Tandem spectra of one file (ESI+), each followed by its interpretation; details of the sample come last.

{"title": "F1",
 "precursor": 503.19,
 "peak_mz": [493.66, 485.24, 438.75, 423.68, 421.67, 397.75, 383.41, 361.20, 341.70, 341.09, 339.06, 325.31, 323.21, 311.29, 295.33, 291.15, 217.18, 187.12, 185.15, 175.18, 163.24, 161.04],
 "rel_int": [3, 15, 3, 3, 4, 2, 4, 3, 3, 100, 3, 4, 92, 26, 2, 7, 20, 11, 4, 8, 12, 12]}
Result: Ion formula probably C26H31O10+. The call may need more than this one scan. The spectrum may be mixed. RT = 1081 s CE 35.

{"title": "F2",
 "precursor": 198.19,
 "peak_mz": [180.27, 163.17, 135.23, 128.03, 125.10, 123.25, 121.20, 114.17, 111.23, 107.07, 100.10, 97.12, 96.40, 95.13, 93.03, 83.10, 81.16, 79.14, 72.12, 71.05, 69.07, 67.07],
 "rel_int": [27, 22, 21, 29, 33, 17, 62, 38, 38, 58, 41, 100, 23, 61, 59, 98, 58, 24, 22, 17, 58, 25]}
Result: Ion formula probably C12H24NO+. The call may need more than this one scan. RT = 1363 s CE 35.

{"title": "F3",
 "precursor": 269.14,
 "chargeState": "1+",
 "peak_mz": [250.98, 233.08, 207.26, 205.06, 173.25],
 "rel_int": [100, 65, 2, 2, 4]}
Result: Ion formula probably C14H21O5+. The call may need more than this one scan. The spectrum may be mixed. RT = 1405 s CE 35.

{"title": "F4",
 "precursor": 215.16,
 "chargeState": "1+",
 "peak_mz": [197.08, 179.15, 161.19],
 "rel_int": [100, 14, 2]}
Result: Ion formula probably C12H23O3+. The call may need more than this one scan. The spectrum may be mixed. RT = 1955 s CE 35.

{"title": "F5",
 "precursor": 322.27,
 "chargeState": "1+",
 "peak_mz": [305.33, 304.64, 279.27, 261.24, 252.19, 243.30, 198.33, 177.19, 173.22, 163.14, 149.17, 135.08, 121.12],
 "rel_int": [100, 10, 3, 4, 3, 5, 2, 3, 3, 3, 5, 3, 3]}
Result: Ion formula probably C20H36NO2+. The call may need more than this one scan. RT = 2140 s CE 35.

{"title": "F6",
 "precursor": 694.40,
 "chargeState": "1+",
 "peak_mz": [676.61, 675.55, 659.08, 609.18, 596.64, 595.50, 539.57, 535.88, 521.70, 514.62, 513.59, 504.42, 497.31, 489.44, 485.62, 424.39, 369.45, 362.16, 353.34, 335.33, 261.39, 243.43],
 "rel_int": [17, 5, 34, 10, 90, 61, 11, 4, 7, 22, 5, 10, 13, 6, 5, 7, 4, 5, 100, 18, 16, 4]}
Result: Ion formula probably C33H60NO14+. The call may need more than this one scan. RT = 2211 s CE 35.

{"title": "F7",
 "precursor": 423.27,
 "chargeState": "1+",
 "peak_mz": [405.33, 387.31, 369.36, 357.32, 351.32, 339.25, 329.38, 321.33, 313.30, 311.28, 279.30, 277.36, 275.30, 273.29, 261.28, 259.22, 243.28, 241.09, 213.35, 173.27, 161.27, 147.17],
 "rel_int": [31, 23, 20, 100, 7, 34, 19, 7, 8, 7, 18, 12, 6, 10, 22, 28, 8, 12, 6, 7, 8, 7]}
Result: Ion formula probably C24H39O6+. The call may need more than this one scan. RT = 2350 s CE 35.

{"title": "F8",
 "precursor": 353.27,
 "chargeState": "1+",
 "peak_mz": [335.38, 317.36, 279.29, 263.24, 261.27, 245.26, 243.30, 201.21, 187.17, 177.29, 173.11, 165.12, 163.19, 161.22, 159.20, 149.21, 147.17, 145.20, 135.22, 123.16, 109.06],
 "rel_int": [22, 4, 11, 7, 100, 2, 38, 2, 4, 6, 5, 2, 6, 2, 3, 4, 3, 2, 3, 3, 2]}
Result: Ion formula probably C21H37O4+. The call may need more than this one scan. RT = 2463 s CE 35.

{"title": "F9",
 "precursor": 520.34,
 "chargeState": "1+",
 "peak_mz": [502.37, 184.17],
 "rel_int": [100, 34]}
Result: Ion formula probably C26H51NO7P+. The call may need more than this one scan. RT = 2573 s CE 35.

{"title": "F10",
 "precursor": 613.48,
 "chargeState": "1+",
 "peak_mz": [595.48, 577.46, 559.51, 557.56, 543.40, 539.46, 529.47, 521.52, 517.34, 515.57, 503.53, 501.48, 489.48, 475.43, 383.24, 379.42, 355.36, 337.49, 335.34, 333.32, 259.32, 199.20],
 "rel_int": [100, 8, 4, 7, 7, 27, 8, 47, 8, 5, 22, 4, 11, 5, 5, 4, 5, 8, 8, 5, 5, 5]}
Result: Ion formula probably C39H65O5+. The call may need more than this one scan. RT = 2616 s CE 35.

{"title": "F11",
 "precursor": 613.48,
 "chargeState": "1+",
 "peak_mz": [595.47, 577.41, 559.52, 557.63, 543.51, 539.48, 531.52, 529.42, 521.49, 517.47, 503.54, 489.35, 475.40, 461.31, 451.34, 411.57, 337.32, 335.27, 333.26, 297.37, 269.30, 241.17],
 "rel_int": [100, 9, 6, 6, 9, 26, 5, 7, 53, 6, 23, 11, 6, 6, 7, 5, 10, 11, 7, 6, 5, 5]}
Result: Ion formula probably C39H65O5+. The call may need more than this one scan. RT = 2698 s CE 35.

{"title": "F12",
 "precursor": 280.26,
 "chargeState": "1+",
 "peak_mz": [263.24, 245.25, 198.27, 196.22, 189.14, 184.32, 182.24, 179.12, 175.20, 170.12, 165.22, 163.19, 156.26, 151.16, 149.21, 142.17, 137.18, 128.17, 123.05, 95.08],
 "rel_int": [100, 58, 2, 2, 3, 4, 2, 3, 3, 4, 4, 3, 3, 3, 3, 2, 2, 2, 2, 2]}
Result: Ion formula probably C18H34NO+. The call may need more than this one scan. (p = 0.69). RT = 3066 s CE 35.

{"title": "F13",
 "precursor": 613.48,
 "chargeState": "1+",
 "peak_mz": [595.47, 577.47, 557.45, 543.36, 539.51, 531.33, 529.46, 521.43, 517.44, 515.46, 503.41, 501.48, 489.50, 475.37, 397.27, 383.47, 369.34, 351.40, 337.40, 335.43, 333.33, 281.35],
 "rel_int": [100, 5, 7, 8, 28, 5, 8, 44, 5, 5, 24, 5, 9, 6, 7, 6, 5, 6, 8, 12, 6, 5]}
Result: Ion formula probably C39H65O5+. The call may need more than this one scan. (p = 0.72). RT = 3240 s CE 35.

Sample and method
Project: Comparison of leaf metabolites among spinach varieties 2
Accession: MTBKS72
